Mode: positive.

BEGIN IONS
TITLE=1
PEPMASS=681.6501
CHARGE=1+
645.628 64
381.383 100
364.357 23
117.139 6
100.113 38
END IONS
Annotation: Small ions: 117.139 C6H17N2+, 100.113 C6H14N+. tR 14.7 min.

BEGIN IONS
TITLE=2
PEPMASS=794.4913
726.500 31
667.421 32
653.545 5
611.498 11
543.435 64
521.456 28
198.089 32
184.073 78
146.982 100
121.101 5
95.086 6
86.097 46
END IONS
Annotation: Small ions: 121.101 C9H13+, 95.086 C7H11+, 86.097 C5H12N+. tR 14.7 min.

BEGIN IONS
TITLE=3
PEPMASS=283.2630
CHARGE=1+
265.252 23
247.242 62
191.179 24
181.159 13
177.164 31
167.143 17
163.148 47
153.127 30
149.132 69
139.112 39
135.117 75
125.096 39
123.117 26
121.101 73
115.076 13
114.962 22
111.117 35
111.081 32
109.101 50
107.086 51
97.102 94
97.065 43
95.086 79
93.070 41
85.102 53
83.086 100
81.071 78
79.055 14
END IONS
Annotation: Ion C18H35O2+, likely [M+H]+ of C18H34O2; structure open. tR 14.7 min.
Fragment ions: 79.055 C6H7+; 81.071 C6H9+; 83.086 C6H11+; 85.102 C6H13+; 93.070 C7H9+; 95.086 C7H11+; 97.065 C6H9O+; 97.102 C7H13+; 107.086 C8H11+; 109.101 C8H13+; 111.081 C7H11O+; 111.117 C8H15+; 115.076 C6H11O2+; 121.101 C9H13+; 123.117 C9H15+; 125.096 C8H13O+; 135.117 C10H15+; 139.112 C9H15O+; 149.132 C11H17+; 153.127 C10H17O+; 167.143 C11H19O+; 181.159 C12H21O+

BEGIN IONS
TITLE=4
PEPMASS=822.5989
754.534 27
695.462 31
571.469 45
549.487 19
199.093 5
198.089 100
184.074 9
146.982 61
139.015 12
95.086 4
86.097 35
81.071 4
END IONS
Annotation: Best ion formula, uncertain: C47H85NO8P+. tR 14.7 min.
Fragment ions: 81.071 C6H9+; 86.097 C5H12N+; 95.086 C7H11+; 139.015 C3H8O4P+; 184.074 C5H15NO4P+; 198.089 C6H17NO4P+; 754.534 C46H75O6P+•

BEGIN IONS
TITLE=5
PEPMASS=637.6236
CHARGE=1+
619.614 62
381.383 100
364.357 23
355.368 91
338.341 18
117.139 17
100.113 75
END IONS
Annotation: Ion C40H81N2O3+, likely [M+H]+ of C40H80N2O3; structure open. tR 14.7 min.

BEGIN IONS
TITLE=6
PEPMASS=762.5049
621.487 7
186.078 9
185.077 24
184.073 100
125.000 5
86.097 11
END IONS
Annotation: Best ion formula, uncertain: C41H74NNaO8P+. tR 14.7 min.
Fragment ions: 86.097 C5H12N+; 621.487 C39H66NaO4+

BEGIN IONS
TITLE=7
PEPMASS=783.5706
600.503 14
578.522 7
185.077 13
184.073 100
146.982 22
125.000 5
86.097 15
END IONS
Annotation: Best ion formula, uncertain: C42H82NNaO8P+. What was isolated is the M+1 isotope of that ion. tR 14.8 min.

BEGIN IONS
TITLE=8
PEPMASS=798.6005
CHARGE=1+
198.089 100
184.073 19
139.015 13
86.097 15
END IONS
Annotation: Best ion formula, uncertain: C45H85NO8P+. tR 14.8 min.
Fragment ions: 86.097 C5H12N+; 139.015 C3H8O4P+; 184.073 C5H15NO4P+; 198.089 C6H17NO4P+

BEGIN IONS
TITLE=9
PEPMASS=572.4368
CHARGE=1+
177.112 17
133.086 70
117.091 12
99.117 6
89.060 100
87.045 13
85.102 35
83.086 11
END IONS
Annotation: Tentatively CCCCCCCCCCOCCOCCOCCOCCOCCOCCOCCOCCOCCO or a related isomer (C28H58O10, [M+NH4]+). Class: Organooxygen compounds. tR 14.8 min.
Fragment ions: 83.086 C6H11+; 85.102 C6H13+; 87.045 C4H7O2+; 89.060 C4H9O2+; 99.117 C7H15+; 117.091 C6H13O2+; 133.086 C6H13O3+; 177.112 C8H17O4+
Chance of each structure for C28H58O10 [M+NH4]+: CCCCCCCCCCOCCOCCOCCOCCOCCOCCOCCOCCOCCO: 32%; CC(C)CCCCCCCOCCOCCOCCOCCOCCOCCOCCOCCOCCO: 4%; not listed: 64%

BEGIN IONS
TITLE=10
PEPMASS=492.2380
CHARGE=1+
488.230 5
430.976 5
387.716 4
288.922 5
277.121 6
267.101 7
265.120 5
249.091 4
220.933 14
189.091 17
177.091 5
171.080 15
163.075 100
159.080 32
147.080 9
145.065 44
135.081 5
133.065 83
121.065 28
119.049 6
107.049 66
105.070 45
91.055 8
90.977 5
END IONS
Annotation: Ion C29H34NO6+, likely [M+NH4]+ of C29H30O6; structure open. tR 14.8 min.
Fragment ions: 91.055 C7H7+; 105.070 C8H9+; 107.049 C7H7O+; 119.049 C8H7O+; 121.065 C8H9O+; 133.065 C9H9O+; 135.081 C9H11O+; 145.065 C10H9O+; 147.080 C10H11O+; 159.080 C11H11O+; 163.075 C10H11O2+; 177.091 C11H13O2+; 189.091 C12H13O2+; 249.091 C17H13O2+
Chance of each structure for C29H30O6 [M+NH4]+: c1ccc(OCC2CO2)c(Cc2cccc(Cc3ccccc3OCC3CO3)c2OCC2CO2)c1: 9%; CC(c1ccc(OCC2CO2)cc1)(c1ccc(OCC2CO2)cc1)c1ccc(OCC2CO2)cc1: 6%; c1cc(OCC2CO2)ccc1Cc1ccc(Cc2ccc(OCC3CO3)cc2)c(OCC2CO2)c1: 4%; not listed: 81%

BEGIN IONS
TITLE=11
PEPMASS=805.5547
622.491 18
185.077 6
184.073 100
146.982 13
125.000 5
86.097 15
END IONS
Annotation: Likely the lipid PC 38:7 (C46H78NO8P, [M+H]+). What was isolated is the M+1 isotope of that ion. tR 14.8 min.

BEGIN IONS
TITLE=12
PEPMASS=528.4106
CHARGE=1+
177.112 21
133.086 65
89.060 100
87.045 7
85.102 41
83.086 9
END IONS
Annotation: Tentatively CCCCCCCCCCOCCOCCOCCOCCOCCOCCOCCOCCO or a related isomer (C26H54O9, [M+NH4]+). tR 14.8 min.
Fragment ions: 83.086 C6H11+; 85.102 C6H13+; 87.045 C4H7O2+; 89.060 C4H9O2+; 133.086 C6H13O3+; 177.112 C8H17O4+
Chance of each structure for C26H54O9 [M+NH4]+: CCCCCCCCCCOCCOCCOCCOCCOCCOCCOCCOCCO: 47%; CC(C)CCCCCCCOCCOCCOCCOCCOCCOCCOCCOCCO: 8%; CCCCCC(CCC)COCCOCCOCCOCCOCCOCCOCCOCCO: 4%; not listed: 41%

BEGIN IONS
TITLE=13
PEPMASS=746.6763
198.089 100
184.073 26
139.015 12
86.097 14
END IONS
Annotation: Small ions: 86.097 C5H12N+. Tentative formulas, best first: C46H88N3O4+ 0.37. tR 14.8 min.

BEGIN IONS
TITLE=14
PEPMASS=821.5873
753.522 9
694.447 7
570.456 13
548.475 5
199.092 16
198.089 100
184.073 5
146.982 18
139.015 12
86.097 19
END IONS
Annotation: Best ion formula, uncertain: C47H83NO8P+. tR 14.8 min.

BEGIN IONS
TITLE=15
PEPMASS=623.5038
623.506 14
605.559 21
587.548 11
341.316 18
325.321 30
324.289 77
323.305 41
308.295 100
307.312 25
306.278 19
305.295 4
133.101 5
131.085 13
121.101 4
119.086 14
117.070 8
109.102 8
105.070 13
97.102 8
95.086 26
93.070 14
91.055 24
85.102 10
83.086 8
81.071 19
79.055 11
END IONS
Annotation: Small ions: 131.085 C10H11+, 119.086 C9H11+, 117.070 C9H9+, 109.102 C8H13+, 105.070 C8H9+, 97.102 C7H13+, 95.086 C7H11+, 93.070 C7H9+, 91.055 C7H7+, 85.102 C6H13+, 83.086 C6H11+, 81.071 C6H9+, 79.055 C6H7+. tR 14.8 min.

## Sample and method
Source: Homo sapiens
Mass spectrometer: Exactive (Thermo Scientific)
This injection: extract: chloroform/methanol; strain: HepG2; treatment: untreated control; material: hepatoma cells
Project: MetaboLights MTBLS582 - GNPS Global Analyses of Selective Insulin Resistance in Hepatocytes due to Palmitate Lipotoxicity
